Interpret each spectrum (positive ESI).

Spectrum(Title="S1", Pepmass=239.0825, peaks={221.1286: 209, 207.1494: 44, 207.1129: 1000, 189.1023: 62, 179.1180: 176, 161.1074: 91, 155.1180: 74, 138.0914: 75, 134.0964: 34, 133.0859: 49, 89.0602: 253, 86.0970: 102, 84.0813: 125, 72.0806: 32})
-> By mass alone: 161.1074 C10H13N2+, 86.0970 C5H12N+, 84.0813 C5H10N+. No confident formula. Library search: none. Eluted at 4.9 min.

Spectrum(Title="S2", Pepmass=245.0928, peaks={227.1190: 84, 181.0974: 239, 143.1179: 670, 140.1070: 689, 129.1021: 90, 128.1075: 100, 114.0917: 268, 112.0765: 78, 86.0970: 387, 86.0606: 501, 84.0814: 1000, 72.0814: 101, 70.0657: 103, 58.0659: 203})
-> By mass alone: 112.0765 C6H10NO+, 86.0606 C4H8NO+, 70.0657 C4H8N+, 58.0659 C3H8N+. No confident formula. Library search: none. Eluted at 4.8 min.

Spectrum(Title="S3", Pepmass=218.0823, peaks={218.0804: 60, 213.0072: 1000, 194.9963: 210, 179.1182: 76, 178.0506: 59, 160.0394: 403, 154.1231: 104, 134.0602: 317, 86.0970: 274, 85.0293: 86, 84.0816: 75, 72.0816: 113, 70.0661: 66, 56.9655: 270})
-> No confident formula. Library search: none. Eluted at 5.0 min.

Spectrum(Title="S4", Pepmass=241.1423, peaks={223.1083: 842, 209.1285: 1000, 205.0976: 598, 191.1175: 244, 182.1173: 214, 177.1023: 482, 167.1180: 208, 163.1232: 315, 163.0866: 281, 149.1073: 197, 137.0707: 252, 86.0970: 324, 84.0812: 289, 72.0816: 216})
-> By mass alone: 163.1232 C10H15N2+, 149.1073 C9H13N2+, 86.0970 C5H12N+, 84.0812 C5H10N+, 72.0816 C4H10N+. No confident formula. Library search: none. Eluted at 4.9 min.

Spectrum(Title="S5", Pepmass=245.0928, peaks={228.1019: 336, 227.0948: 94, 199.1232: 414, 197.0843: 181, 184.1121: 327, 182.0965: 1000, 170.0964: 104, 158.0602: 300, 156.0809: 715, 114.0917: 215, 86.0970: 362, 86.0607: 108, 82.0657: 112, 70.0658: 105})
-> By mass alone: 170.0964 C12H12N+, 156.0809 C11H10N+, 86.0607 C4H8NO+, 82.0657 C5H8N+, 70.0658 C4H8N+. No confident formula. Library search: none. Eluted at 5.0 min.

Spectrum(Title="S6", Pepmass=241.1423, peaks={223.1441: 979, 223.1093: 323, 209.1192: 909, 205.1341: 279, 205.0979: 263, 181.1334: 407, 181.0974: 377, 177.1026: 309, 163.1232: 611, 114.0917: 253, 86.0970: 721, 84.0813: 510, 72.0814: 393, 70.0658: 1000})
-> By mass alone: 163.1232 C10H15N2+, 86.0970 C5H12N+, 84.0813 C5H10N+, 72.0814 C4H10N+, 70.0658 C4H8N+. No confident formula. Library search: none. Eluted at 4.8 min.

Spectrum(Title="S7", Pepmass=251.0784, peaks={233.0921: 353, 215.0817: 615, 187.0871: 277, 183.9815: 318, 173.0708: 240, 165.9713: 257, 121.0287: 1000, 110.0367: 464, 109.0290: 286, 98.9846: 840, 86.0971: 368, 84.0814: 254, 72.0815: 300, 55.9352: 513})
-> By mass alone: 109.0290 C6H5O2+, 86.0971 C5H12N+, 84.0814 C5H10N+, 72.0815 C4H10N+. No confident formula. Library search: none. Eluted at 5.0 min.

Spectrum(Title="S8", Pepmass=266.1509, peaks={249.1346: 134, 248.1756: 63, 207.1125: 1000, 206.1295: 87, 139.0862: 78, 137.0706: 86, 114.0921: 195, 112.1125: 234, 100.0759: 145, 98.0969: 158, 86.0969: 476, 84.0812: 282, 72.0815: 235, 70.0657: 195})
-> Best ion formula, uncertain: C13H20N3O3+. This scan alone may not settle the call. Eluted at 4.7 min.
Annotated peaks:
70.0657 = C4H8N+
72.0815 = C4H10N+
84.0812 = C5H10N+
86.0969 = C5H12N+
98.0969 = C6H12N+
100.0759 = C5H10NO+
112.1125 = C7H14N+
114.0921 = C6H12NO+
137.0706 = C7H9N2O+
139.0862 = C7H11N2O+
206.1295 = C11H16N3O+ (loss of C2H4O2)
207.1125 = C11H15N2O2+ (loss of C2H5NO)

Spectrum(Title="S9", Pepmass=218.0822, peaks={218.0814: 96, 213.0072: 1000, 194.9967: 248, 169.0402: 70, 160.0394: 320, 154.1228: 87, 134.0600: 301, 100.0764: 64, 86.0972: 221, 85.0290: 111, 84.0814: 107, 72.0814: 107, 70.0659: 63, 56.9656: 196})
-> Best ion formula, uncertain: C12H12NO3+. This scan alone may not settle the call. Much of the strong signal is not assigned to this ion. Eluted at 5.0 min.

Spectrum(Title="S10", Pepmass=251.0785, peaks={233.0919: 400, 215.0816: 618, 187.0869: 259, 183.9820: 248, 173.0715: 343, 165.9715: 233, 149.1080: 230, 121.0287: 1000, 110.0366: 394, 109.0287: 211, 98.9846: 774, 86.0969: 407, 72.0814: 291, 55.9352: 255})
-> By mass alone: 109.0287 C6H5O2+, 86.0969 C5H12N+, 72.0814 C4H10N+. No confident formula. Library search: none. Eluted at 5.0 min.

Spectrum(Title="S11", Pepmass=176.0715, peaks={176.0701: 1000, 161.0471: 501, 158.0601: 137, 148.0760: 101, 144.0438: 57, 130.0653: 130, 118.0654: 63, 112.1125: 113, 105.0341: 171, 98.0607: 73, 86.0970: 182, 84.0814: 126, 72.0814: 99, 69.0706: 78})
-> Precursor loses CO to 148.0760, CH2O2 to 130.0653. By mass alone: 130.0653 C9H8N+, 118.0654 C8H8N+, 98.0607 C5H8NO+. No confident formula. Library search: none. Eluted at 4.8 min.

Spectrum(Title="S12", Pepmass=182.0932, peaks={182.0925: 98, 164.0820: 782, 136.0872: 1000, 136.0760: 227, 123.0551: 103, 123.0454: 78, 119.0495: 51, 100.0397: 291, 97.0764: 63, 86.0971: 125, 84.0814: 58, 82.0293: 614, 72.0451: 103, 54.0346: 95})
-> Best ion formula, uncertain: C8H12N3O2+. Eluted at 5.1 min.
Annotated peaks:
54.0346 = C3H4N+
72.0451 = C3H6NO+
82.0293 = C4H4NO+
84.0814 = C5H10N+ (loss of C3H2N2O2)
86.0971 = C5H12N+ (loss of C3N2O2)
97.0764 = C5H9N2+ (loss of C3H3NO2)
100.0397 = C4H6NO2+ (loss of C4H6N2)
123.0454 = C7H7O2+ (loss of CH5N3)
123.0551 = C6H7N2O+ (loss of C2H5NO)
136.0872 = C7H10N3+ (loss of CH2O2)
164.0820 = C8H10N3O+ (loss of H2O)
182.0925 = precursor

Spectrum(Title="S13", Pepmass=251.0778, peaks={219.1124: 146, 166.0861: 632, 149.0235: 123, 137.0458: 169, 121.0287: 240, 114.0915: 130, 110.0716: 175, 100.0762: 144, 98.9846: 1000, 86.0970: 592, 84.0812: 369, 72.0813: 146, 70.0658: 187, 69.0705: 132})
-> By mass alone: 114.0915 C6H12NO+, 110.0716 C5H8N3+, 100.0762 C5H10NO+, 86.0970 C5H12N+, 84.0812 C5H10N+, 72.0813 C4H10N+, 70.0658 C4H8N+, 69.0705 C5H9+. No confident formula. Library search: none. Eluted at 5.1 min.

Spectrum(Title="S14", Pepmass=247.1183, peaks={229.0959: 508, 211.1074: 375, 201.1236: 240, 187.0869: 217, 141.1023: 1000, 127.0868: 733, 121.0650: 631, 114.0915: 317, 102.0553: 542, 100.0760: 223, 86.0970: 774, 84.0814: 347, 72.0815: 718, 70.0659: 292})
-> By mass alone: 141.1023 C7H13N2O+, 127.0868 C6H11N2O+, 114.0915 C6H12NO+, 102.0553 C4H8NO2+, 100.0760 C5H10NO+, 86.0970 C5H12N+, 84.0814 C5H10N+, 72.0815 C4H10N+, 70.0659 C4H8N+. No confident formula. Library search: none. Eluted at 4.8 min.

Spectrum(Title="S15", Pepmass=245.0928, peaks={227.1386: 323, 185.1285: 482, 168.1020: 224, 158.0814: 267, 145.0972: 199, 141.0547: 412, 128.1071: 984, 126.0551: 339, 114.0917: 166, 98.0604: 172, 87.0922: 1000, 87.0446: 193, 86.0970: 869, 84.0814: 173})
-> By mass alone: 141.0547 C7H9O3+, 126.0551 C6H8NO2+, 98.0604 C5H8NO+, 87.0922 C4H11N2+, 87.0446 C4H7O2+. No confident formula. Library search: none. Eluted at 4.8 min.

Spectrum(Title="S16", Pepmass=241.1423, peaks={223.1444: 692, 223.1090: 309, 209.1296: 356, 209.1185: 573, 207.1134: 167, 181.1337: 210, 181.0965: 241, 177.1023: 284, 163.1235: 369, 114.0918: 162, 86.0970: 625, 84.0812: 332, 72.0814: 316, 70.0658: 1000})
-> By mass alone: 163.1235 C10H15N2+, 86.0970 C5H12N+, 84.0812 C5H10N+, 72.0814 C4H10N+, 70.0658 C4H8N+. No confident formula. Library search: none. Eluted at 4.8 min.

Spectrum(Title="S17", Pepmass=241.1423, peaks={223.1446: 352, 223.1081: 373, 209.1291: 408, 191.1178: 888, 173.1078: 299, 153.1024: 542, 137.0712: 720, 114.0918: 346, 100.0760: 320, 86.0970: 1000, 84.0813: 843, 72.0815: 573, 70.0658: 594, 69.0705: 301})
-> By mass alone: 173.1078 C11H13N2+, 86.0970 C5H12N+, 84.0813 C5H10N+, 72.0815 C4H10N+, 70.0658 C4H8N+, 69.0705 C5H9+. No confident formula. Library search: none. Eluted at 4.9 min.

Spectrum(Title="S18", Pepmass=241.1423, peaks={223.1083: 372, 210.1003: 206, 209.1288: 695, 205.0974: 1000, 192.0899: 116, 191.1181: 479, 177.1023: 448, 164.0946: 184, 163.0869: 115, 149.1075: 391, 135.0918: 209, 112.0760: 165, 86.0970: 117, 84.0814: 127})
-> Precursor loses CH5N to 210.1003. By mass alone: 149.1075 C9H13N2+, 135.0918 C8H11N2+, 86.0970 C5H12N+, 84.0814 C5H10N+. No confident formula. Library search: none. Eluted at 5.0 min.

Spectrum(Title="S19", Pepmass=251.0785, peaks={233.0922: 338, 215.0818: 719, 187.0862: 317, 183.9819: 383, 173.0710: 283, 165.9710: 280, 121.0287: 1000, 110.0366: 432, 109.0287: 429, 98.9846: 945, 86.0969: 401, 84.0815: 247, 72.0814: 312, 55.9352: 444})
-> By mass alone: 109.0287 C6H5O2+, 86.0969 C5H12N+, 84.0815 C5H10N+, 72.0814 C4H10N+. No confident formula. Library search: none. Eluted at 5.0 min.

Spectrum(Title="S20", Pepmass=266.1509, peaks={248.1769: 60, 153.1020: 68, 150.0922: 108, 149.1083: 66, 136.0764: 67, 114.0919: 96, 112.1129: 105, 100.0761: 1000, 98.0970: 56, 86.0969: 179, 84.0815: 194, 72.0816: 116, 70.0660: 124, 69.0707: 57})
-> By mass alone: 150.0922 C9H12NO+, 149.1083 C9H13N2+, 136.0764 C8H10NO+, 114.0919 C6H12NO+, 112.1129 C7H14N+, 100.0761 C5H10NO+, 98.0970 C6H12N+, 86.0969 C5H12N+, 84.0815 C5H10N+, 69.0707 C5H9+. No confident formula. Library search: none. Eluted at 5.0 min.

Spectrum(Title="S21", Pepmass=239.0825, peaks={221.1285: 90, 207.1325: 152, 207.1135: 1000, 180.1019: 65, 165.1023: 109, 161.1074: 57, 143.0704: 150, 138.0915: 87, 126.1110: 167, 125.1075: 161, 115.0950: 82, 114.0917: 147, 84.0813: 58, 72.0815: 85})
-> By mass alone: 161.1074 C10H13N2+, 84.0813 C5H10N+, 72.0815 C4H10N+. No confident formula. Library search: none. Eluted at 5.0 min.

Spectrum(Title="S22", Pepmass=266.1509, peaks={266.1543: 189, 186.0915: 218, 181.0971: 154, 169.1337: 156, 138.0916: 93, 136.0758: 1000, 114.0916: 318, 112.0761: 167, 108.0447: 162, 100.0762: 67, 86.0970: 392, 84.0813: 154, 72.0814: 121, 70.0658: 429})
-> Best ion formula, uncertain: C13H20N3O3+. This scan alone may not settle the call. Eluted at 4.8 min.
Annotated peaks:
70.0658 = C4H8N+
72.0814 = C4H10N+
84.0813 = C5H10N+
86.0970 = C5H12N+
100.0762 = C5H10NO+
108.0447 = C6H6NO+
112.0761 = C6H10NO+
114.0916 = C6H12NO+
136.0758 = C8H10NO+
138.0916 = C8H12NO+
169.1337 = C9H17N2O+ (loss of C4H3NO2)
181.0971 = C9H13N2O2+ (loss of C4H7NO)
186.0915 = C12H12NO+ (loss of CH8N2O2)

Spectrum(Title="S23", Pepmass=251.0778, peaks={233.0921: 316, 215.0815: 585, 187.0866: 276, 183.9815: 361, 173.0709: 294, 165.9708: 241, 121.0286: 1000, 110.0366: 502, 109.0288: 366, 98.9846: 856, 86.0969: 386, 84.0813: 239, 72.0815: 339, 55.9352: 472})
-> By mass alone: 109.0288 C6H5O2+, 86.0969 C5H12N+, 84.0813 C5H10N+. No confident formula. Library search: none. Eluted at 5.0 min.

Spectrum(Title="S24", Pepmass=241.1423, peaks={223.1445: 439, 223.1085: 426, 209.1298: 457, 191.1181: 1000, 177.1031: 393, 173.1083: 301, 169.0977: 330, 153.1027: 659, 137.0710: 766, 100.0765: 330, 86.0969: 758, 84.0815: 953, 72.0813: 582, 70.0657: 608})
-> By mass alone: 173.1083 C11H13N2+, 169.0977 C8H13N2O2+, 86.0969 C5H12N+, 84.0815 C5H10N+, 72.0813 C4H10N+, 70.0657 C4H8N+. No confident formula. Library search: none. Eluted at 4.9 min.

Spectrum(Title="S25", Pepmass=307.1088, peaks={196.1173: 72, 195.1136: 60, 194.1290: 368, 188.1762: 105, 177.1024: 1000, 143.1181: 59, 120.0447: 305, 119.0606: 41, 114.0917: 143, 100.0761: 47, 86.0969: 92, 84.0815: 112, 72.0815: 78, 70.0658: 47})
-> By mass alone: 143.1181 C7H15N2O+, 114.0917 C6H12NO+, 86.0969 C5H12N+, 84.0815 C5H10N+, 72.0815 C4H10N+. No confident formula. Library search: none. Eluted at 4.9 min.

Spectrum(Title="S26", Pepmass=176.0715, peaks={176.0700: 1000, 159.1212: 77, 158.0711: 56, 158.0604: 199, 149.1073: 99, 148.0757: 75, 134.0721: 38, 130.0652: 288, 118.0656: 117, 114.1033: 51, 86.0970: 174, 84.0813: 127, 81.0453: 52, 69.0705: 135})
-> Precursor loses H2O to 158.0604, CH2O2 to 130.0652. By mass alone: 130.0652 C9H8N+, 118.0656 C8H8N+, 114.1033 C5H12N3+, 81.0453 C4H5N2+. No confident formula. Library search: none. Eluted at 5.0 min.

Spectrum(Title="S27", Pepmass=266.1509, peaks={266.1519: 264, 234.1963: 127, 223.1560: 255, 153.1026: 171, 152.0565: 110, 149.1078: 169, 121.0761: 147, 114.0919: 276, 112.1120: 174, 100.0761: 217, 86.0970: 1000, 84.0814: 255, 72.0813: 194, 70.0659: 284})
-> Best ion formula, uncertain: C13H20N3O3+. This scan alone may not settle the call. Eluted at 4.9 min.
Annotated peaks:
70.0659 = C4H8N+
72.0813 = C4H10N+
84.0814 = C5H10N+
86.0970 = C5H12N+
100.0761 = C5H10NO+
112.1120 = C7H14N+
114.0919 = C6H12NO+
121.0761 = C7H9N2+
149.1078 = C9H13N2+
153.1026 = C8H13N2O+
266.1519 = precursor

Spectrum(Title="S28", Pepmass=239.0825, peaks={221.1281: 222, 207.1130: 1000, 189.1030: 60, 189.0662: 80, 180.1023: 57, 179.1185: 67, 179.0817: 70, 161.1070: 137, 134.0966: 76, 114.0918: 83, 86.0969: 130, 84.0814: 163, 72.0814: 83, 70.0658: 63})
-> By mass alone: 86.0969 C5H12N+, 84.0814 C5H10N+, 72.0814 C4H10N+, 70.0658 C4H8N+. No confident formula. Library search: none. Eluted at 5.1 min.

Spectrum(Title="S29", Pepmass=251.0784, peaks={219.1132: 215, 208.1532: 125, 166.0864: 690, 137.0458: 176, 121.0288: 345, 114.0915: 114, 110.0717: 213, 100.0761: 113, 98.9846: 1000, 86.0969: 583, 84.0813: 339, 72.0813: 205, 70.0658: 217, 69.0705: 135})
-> By mass alone: 137.0458 C5H5N4O+, 114.0915 C6H12NO+, 110.0717 C5H8N3+, 100.0761 C5H10NO+, 86.0969 C5H12N+, 84.0813 C5H10N+, 72.0813 C4H10N+, 70.0658 C4H8N+, 69.0705 C5H9+. No confident formula. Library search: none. Eluted at 5.1 min.

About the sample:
Species: Caenorhabditis elegans
MS platform: Q Exactive HF
Material: spent medium (exo-metabolome)
Genotype: wild type (N2)
Method: MS2 acquisition: prm
Study: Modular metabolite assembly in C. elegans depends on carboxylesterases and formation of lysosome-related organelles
